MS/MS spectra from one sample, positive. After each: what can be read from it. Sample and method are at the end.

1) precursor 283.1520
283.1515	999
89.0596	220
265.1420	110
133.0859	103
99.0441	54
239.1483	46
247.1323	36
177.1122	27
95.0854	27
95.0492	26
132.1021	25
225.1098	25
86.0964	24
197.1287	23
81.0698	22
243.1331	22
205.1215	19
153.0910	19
Losses from the precursor: H2O to 265.1420. Fragments with one fitting formula: 153.0910 C9H13O2+, 133.0859 C6H13O3+, 132.1021 C6H14NO2+, 99.0441 C5H7O2+, 95.0854 C7H11+, 89.0596 C4H9O2+, 86.0964 C5H12N+, 81.0698 C6H9+. Commonly read as 133.0859 (polyethylene glycol unit), 89.0596 (polyethylene glycol unit), though other structures fit. It comes off at 2.4 min.

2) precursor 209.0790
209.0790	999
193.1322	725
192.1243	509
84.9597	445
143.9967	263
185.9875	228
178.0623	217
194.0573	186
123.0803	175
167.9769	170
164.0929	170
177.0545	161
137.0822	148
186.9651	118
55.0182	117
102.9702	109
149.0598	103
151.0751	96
Fragments with one fitting formula: 137.0822 C6H9N4+, 123.0803 C8H11O+, 55.0182 C3H3O+. It comes off at 2.4 min.

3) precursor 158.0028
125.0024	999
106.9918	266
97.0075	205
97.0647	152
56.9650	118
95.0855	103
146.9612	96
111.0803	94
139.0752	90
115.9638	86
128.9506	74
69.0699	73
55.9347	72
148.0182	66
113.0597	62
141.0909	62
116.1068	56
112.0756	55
Not annotated. It comes off at 2.4 min.

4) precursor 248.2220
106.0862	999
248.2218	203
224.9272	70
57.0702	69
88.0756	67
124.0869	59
C13H30NO3+; most likely C13H29NO3 as [M+H]+. No structure assigned. Class: Organonitrogen compounds. Confidence 0.82. It comes off at 2.4 min.
Annotated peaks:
57.0702 C4H9+
88.0756 C4H10NO+
106.0862 C4H12NO2+
248.2218 C13H30NO3+ precursor

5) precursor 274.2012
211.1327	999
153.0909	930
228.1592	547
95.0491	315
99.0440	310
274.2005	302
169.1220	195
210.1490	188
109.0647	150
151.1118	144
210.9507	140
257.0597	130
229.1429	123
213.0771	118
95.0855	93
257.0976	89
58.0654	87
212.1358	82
Best ion formula, uncertain: C14H28NO4+. Confidence 0.81. It comes off at 2.4 min.
Annotated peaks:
95.0491 C6H7O+
95.0855 C7H11+
99.0440 C5H7O2+
109.0647 C7H9O+
169.1220 C10H17O2+
210.1490 C12H20NO2+ (loss of C2H8O2)
211.1327 C12H19O3+ (loss of C2H9NO)
228.1592 C12H22NO3+ (loss of C2H6O)
229.1429 C12H21O4+ (loss of C2H7N)
274.2005 C14H28NO4+ precursor

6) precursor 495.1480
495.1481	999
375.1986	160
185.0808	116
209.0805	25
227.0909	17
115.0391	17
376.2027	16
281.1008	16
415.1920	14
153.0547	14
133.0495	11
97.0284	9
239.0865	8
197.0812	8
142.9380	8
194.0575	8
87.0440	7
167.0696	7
Fragments with one fitting formula: 153.0547 C8H9O3+, 133.0495 C5H9O4+, 115.0391 C5H7O3+, 97.0284 C5H5O2+. It comes off at 2.4 min.

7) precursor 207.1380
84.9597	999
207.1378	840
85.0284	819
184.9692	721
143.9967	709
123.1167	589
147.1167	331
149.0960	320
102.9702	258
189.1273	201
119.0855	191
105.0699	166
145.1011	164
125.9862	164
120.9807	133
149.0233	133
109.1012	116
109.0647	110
Composition C13H19O2+; not identified further. Confidence 1.00. It comes off at 2.4 min.
Annotated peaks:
85.0284 C4H5O2+
105.0699 C8H9+
109.0647 C7H9O+ (loss of C6H10O)
109.1012 C8H13+ (loss of C5H6O2)
119.0855 C9H11+ (loss of C4H8O2)
123.1167 C9H15+ (loss of C4H4O2)
145.1011 C11H13+ (loss of C2H6O2)
147.1167 C11H15+ (loss of C2H4O2)
149.0960 C10H13O+ (loss of C3H6O)
189.1273 C13H17O+ (loss of H2O)
207.1378 C13H19O2+ precursor

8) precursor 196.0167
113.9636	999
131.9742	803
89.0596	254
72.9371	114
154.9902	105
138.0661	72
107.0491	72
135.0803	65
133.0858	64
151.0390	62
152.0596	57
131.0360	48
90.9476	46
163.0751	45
Reads as iron adduct ion (FeC6H10N3O+). Confidence 0.73. It comes off at 2.5 min.

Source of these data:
Source given for the study: built environment
MS platform: Q Exactive
Material: wood surface swab
Method: C18 positive ESI Q Exactive Plus
Setting: research building
Surface location: stair_handrail
Extract: 50% ethanol
Study: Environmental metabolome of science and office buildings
